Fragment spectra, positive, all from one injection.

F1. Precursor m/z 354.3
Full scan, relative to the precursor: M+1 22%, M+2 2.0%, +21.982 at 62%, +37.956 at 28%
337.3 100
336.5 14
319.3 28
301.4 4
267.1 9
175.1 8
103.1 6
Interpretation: Ion formula probably C22H44NO2+. This spectrum alone may not be enough to confirm it. Retention time: 14.7 min. CE 35.

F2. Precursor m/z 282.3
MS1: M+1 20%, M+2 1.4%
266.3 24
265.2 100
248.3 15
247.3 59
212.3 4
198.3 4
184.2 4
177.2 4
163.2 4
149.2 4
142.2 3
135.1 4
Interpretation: Ion formula probably C18H36NO+. This spectrum alone may not be enough to confirm it. Retention time: 14.8 min. CE 35.

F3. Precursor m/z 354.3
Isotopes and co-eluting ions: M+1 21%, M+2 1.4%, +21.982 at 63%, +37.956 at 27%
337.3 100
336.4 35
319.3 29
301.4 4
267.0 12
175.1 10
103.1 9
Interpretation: Ion formula probably C22H44NO2+. This spectrum alone may not be enough to confirm it. Retention time: 14.8 min. CE 35.

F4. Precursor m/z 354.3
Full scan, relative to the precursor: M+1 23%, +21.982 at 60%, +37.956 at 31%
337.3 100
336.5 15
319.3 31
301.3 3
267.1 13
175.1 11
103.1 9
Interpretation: Ion formula probably C22H44NO2+. This spectrum alone may not be enough to confirm it. Retention time: 14.8 min. CE 35.

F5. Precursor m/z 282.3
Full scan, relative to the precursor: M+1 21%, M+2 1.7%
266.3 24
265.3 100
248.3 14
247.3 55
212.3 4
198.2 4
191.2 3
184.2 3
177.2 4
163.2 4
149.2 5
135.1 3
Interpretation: Ion formula probably C18H36NO+. This spectrum alone may not be enough to confirm it. Retention time: 14.7 min. CE 35.

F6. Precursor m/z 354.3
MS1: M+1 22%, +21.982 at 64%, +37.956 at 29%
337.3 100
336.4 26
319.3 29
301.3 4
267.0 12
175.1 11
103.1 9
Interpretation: Ion formula probably C22H44NO2+. This spectrum alone may not be enough to confirm it. Retention time: 14.8 min. CE 35.

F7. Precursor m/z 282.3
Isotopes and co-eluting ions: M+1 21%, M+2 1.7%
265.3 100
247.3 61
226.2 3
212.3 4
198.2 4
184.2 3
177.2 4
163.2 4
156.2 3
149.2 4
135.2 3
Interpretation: Ion formula probably C18H36NO+. This spectrum alone may not be enough to confirm it. (p = 0.63). Retention time: 14.7 min. CE 35.

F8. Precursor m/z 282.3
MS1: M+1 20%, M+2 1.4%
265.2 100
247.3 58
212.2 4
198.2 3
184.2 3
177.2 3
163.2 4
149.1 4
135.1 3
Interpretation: Ion formula probably C18H36NO+. This spectrum alone may not be enough to confirm it. Retention time: 14.8 min. CE 35.

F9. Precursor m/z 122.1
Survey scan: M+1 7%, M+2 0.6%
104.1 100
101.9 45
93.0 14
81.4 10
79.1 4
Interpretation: Ion formula probably C8H12N+. This spectrum alone may not be enough to confirm it. Retention time: 14.7 min. CE 35.

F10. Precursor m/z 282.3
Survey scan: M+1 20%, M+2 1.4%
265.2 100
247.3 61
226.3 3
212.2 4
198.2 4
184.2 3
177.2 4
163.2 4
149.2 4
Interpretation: Ion formula probably C18H36NO+. This spectrum alone may not be enough to confirm it. Retention time: 14.7 min. CE 35.

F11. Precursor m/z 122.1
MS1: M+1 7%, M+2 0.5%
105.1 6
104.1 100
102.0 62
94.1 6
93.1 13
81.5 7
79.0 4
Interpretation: Ion formula probably C8H12N+. This spectrum alone may not be enough to confirm it. Retention time: 14.7 min. CE 35.

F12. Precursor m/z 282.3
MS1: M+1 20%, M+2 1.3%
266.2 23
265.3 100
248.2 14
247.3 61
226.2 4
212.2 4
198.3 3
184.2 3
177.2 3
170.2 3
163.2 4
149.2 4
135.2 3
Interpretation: Ion formula probably C18H36NO+. This spectrum alone may not be enough to confirm it. Retention time: 14.8 min. CE 35.

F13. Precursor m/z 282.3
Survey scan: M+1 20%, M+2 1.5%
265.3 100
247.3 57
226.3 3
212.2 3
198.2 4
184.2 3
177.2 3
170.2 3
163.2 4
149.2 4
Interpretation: Ion formula probably C18H36NO+. This spectrum alone may not be enough to confirm it. Retention time: 14.8 min. CE 35.

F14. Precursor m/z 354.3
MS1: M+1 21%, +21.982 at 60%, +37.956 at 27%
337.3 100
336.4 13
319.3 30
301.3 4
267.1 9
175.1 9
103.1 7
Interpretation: Ion formula probably C22H44NO2+. This spectrum alone may not be enough to confirm it. Retention time: 14.8 min. CE 35.

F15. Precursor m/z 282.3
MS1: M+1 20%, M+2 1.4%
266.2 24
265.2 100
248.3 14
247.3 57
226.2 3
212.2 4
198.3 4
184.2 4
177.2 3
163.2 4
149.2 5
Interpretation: Ion formula probably C18H36NO+. This spectrum alone may not be enough to confirm it. Retention time: 14.7 min. CE 35.

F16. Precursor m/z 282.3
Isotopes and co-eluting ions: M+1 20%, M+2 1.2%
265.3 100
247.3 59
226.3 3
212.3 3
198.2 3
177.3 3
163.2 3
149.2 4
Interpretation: Ion formula probably C18H36NO+. This spectrum alone may not be enough to confirm it. Retention time: 14.7 min. CE 35.

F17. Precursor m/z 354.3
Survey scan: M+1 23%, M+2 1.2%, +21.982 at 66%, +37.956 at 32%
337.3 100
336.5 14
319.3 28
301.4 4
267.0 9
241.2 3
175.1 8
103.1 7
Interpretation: Ion formula probably C22H44NO2+. This spectrum alone may not be enough to confirm it. Retention time: 14.7 min. CE 35.

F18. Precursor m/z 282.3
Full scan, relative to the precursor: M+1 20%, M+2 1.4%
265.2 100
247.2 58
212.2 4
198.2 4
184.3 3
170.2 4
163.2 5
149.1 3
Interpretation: Ion formula probably C18H36NO+. This spectrum alone may not be enough to confirm it. Retention time: 14.7 min. CE 35.

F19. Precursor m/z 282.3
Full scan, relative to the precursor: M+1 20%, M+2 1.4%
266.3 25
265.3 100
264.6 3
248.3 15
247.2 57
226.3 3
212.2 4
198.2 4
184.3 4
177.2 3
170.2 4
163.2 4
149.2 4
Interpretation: Ion formula probably C18H36NO+. This spectrum alone may not be enough to confirm it. Retention time: 14.7 min. CE 35.

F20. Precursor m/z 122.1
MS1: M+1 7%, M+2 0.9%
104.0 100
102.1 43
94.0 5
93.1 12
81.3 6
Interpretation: Ion formula probably C8H12N+. This spectrum alone may not be enough to confirm it. Retention time: 14.8 min. CE 35.

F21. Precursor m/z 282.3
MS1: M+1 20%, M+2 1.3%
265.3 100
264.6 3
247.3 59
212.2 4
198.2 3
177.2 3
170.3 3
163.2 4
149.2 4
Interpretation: Ion formula probably C18H36NO+. This spectrum alone may not be enough to confirm it. Retention time: 14.8 min. CE 35.

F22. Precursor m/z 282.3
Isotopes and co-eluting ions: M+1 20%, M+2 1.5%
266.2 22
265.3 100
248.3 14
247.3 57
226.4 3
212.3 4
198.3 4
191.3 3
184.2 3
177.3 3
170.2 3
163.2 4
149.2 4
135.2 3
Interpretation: Ion formula probably C18H36NO+. This spectrum alone may not be enough to confirm it. Retention time: 14.8 min. CE 35.

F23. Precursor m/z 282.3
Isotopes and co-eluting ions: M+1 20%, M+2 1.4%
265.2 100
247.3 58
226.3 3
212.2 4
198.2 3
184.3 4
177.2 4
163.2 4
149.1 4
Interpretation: Ion formula probably C18H36NO+. This spectrum alone may not be enough to confirm it. Retention time: 14.8 min. CE 35.

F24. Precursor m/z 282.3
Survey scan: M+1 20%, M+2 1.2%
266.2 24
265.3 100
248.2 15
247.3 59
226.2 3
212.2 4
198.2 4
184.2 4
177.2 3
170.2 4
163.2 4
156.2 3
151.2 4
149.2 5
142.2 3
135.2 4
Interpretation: Ion formula probably C18H36NO+. This spectrum alone may not be enough to confirm it. Retention time: 14.7 min. CE 35.

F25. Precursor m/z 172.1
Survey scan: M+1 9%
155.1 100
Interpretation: Ion formula probably C9H18NO2+. This spectrum alone may not be enough to confirm it. Retention time: 14.7 min. CE 35.
